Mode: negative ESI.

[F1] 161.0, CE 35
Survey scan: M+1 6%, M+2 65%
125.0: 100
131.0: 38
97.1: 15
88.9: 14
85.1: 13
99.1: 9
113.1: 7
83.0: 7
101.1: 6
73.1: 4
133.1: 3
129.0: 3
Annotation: Ion formula probably C6H3Cl2O-. Possibly formed in the source. Elutes at 40.4 min.

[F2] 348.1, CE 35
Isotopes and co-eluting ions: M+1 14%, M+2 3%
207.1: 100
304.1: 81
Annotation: Likely Ampicillin, CC1(C)SC2C(NC(=O)C(N)c3ccccc3)C(=O)N2C1C(=O)O or a close isomer (C16H19N3O4S, [M-H]-). A better scan would help confirm this. (p = 0.75). Elutes at 40.5 min.
Ranked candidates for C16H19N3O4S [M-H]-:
- Ampicillin, CC1(C)SC2C(NC(=O)C(N)c3ccccc3)C(=O)N2C1C(=O)O 16%
- Penicillin T, CC1(C)SC2C(NC(=O)Cc3ccc(N)cc3)C(=O)N2C1C(=O)O 3%
- none of these 81%

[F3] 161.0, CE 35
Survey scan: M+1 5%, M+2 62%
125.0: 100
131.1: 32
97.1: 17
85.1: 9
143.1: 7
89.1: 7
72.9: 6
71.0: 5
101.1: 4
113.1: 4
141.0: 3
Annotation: Ion formula probably C6H3Cl2O-. Possibly formed in the source. Elutes at 40.5 min.

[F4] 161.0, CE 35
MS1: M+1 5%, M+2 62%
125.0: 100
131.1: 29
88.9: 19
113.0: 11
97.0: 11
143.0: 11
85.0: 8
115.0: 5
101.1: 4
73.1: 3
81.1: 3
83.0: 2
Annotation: Composition C6H3Cl2O-; not identified further. Possibly formed in the source. Elutes at 40.5 min.

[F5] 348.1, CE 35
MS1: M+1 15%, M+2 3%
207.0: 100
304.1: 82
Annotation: [M-H]- of C16H19N3O4S; a weak lead is Ampicillin, CC1(C)SC2C(NC(=O)C(N)c3ccccc3)C(=O)N2C1C(=O)O or something close to it. A better scan would help confirm this. (p = 0.56). Elutes at 40.5 min.
Ranked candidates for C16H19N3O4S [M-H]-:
- Ampicillin, CC1(C)SC2C(NC(=O)C(N)c3ccccc3)C(=O)N2C1C(=O)O 56%
- CC1(C)SC2CN(NC(=O)Cc3ccccc3)C(=O)N2C1C(=O)O 6%
- Penicillin T, CC1(C)SC2C(NC(=O)Cc3ccc(N)cc3)C(=O)N2C1C(=O)O 6%
- cephradine, CC1=C(C(=O)O)N2C(=O)C(NC(=O)C(N)C3=CCC=CC3)C2SC1 4%
- none of these 28%

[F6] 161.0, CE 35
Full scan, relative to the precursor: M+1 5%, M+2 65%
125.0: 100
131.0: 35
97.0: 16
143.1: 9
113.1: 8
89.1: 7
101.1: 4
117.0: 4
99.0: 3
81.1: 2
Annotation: Ion formula probably C6H3Cl2O-. Possibly formed in the source. Elutes at 40.5 min.

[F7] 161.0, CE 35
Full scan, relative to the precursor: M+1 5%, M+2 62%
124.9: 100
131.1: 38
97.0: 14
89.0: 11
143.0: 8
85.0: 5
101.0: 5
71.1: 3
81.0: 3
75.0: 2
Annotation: Composition C6H3Cl2O-; not identified further. Possibly formed in the source. Elutes at 40.6 min.

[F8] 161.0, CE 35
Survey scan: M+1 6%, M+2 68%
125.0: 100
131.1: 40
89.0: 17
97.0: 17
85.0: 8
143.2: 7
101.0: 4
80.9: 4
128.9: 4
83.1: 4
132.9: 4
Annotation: Ion formula probably C6H3Cl2O-. Possibly formed in the source. Elutes at 40.6 min.

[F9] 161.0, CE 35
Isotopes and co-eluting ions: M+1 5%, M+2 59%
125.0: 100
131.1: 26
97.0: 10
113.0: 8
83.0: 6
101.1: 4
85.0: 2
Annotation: Ion formula probably C6H3Cl2O-. Possibly formed in the source. Elutes at 40.6 min.

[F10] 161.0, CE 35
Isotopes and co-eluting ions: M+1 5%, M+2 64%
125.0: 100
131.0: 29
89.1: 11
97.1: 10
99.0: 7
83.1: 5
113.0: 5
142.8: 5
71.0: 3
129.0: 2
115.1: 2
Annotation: Ion formula probably C6H3Cl2O-. Possibly formed in the source. Elutes at 40.6 min.

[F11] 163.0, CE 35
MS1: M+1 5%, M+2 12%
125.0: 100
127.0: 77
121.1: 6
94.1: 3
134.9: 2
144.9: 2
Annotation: Ion formula probably C6H3Cl2O-. The selected precursor is its M+2 isotope peak. Elutes at 40.7 min.

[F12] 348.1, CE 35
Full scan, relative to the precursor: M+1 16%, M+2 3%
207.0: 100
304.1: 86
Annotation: [M-H]- of C16H19N3O4S; a weak lead is Ampicillin, CC1(C)SC2C(NC(=O)C(N)c3ccccc3)C(=O)N2C1C(=O)O or something close to it. A better scan would help confirm this. (p = 0.68). Elutes at 40.7 min.
Ranked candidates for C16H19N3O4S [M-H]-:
- Ampicillin, CC1(C)SC2C(NC(=O)C(N)c3ccccc3)C(=O)N2C1C(=O)O 68%
- Penicillin T, CC1(C)SC2C(NC(=O)Cc3ccc(N)cc3)C(=O)N2C1C(=O)O 3%
- none of these 29%

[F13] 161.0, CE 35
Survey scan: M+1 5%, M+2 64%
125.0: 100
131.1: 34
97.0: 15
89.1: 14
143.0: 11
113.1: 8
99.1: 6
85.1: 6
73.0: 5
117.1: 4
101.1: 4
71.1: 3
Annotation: Ion formula probably C6H3Cl2O-. Possibly formed in the source. Elutes at 40.7 min.

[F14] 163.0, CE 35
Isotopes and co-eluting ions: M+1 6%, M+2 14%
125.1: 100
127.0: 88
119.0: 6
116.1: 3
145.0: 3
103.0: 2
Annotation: Ion formula probably C6H3Cl2O-. The selected precursor is its M+2 isotope peak. Elutes at 40.7 min.

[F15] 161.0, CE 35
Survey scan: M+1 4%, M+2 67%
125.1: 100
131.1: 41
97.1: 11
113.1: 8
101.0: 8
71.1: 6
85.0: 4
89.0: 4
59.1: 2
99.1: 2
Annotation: Ion formula probably C6H3Cl2O-. Possibly formed in the source. Elutes at 40.7 min.

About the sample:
Listed for the study as a whole: Jatropha curcas, blank sample
Instrument: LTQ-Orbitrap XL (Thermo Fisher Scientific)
Sample: tissue: fruit; dev stage: stage 4; isolate: KDRI2022_SE15_JC0004; organism: Jatropha curcas
Dataset: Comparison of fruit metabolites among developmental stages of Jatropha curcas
